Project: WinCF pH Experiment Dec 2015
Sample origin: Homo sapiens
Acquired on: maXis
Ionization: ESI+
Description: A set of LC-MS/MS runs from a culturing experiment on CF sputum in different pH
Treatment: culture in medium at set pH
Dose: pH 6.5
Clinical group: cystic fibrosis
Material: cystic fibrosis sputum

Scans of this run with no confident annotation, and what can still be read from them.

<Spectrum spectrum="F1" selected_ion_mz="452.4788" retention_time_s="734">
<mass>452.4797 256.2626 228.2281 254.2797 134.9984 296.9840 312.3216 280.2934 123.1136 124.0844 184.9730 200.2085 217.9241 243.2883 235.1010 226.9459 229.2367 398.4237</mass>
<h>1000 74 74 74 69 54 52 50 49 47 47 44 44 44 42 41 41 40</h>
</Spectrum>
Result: Ion formula probably C30H62NO+.

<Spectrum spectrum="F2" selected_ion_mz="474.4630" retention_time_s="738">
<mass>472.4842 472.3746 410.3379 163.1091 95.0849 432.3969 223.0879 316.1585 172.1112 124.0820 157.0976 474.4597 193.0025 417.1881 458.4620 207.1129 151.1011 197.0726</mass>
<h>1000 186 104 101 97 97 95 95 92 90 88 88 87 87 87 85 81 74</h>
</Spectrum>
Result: Ion formula probably C30H61NNaO+. Another ion of the same compound would help confirm this. Some main peaks are unassigned, so the spectrum may be mixed.

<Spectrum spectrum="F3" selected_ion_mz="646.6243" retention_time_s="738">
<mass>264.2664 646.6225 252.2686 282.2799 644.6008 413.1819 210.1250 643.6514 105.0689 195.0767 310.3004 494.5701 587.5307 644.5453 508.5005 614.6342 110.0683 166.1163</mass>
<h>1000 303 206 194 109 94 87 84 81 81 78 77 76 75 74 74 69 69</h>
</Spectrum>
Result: Low-mass fragments fit 105.0689 C8H9+.

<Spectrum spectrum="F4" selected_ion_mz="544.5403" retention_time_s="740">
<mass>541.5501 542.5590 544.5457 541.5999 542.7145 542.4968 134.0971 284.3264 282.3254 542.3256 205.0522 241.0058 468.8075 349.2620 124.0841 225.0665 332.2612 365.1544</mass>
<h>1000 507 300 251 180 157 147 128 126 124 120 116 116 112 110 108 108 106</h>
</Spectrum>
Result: Low-mass fragments fit 134.0971 C9H12N+.

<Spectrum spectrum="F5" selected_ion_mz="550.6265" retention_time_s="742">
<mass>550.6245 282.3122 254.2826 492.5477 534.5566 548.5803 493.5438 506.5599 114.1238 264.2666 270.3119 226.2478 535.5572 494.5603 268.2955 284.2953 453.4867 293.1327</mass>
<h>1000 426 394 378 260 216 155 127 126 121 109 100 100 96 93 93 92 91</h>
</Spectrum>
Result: Fragments: 492.5477 C34H70N+, 254.2826 C17H36N+. Ion formula probably C38H80N+.

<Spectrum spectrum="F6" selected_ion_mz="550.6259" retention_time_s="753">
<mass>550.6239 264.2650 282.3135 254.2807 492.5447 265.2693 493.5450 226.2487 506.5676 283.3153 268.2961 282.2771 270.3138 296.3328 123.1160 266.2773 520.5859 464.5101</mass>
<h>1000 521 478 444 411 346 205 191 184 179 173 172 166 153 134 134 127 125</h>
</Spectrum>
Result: Ion formula probably C38H80N+. A better scan would help confirm this. Some main peaks are unassigned, so the spectrum may be mixed.

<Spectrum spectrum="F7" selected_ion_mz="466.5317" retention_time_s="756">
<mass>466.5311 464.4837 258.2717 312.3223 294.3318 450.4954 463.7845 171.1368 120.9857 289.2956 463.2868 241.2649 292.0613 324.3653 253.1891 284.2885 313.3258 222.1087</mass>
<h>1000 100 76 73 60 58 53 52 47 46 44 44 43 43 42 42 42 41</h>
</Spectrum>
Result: Ion formula probably C32H68N+.

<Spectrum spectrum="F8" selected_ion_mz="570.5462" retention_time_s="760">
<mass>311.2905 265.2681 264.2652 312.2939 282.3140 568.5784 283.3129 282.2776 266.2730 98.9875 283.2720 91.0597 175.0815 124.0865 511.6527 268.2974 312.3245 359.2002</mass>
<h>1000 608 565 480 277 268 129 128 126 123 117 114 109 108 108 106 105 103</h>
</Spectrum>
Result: Ion formula probably C35H72NO4+. A better scan would help confirm this. Some main peaks are unassigned, so the spectrum may be mixed.

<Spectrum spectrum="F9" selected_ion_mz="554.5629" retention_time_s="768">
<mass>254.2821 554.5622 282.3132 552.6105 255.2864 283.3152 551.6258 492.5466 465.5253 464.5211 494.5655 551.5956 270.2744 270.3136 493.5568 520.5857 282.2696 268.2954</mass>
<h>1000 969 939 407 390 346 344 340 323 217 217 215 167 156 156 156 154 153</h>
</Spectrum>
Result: Unassigned.

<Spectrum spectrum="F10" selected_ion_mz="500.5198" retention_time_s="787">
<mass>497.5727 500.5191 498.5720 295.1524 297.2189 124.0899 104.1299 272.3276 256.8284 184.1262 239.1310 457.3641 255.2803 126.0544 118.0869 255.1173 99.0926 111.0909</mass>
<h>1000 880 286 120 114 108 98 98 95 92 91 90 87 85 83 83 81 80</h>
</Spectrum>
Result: Low-mass fragments fit 118.0869 C5H12NO2+, 111.0909 C6H11N2+.
